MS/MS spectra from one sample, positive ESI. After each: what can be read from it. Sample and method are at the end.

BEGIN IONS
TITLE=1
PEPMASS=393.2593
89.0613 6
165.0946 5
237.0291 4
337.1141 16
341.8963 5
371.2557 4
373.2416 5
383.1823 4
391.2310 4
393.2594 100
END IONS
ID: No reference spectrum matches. No confident formula. Retention time: 5.4 min.

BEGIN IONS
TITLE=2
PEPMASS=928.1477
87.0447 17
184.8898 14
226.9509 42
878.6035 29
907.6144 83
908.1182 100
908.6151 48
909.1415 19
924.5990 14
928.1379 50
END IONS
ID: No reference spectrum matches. No confident formula. Fragments with one fitting formula: 87.0447 C4H7O2+. Retention time: 9.7 min.

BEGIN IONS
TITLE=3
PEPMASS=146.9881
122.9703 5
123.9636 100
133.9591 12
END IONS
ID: Likely inorganic or metal-containing ion. Estimated probability 0.80. Retention time: 10.6 min.

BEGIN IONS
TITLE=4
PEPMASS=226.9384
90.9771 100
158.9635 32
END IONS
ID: Likely inorganic or metal-containing ion. Estimated probability 0.65. Retention time: 10.7 min.

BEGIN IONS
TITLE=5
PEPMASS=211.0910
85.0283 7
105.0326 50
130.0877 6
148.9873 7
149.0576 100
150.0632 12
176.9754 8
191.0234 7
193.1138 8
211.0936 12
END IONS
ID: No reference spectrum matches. No confident formula. Retention time: 12.4 min.

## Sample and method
Species: Homo sapiens
Acquired on: maXis
Study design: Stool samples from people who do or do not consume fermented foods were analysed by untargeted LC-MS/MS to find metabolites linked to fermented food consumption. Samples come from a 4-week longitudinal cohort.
Material: feces
Title: Danone fermentation study
Accession: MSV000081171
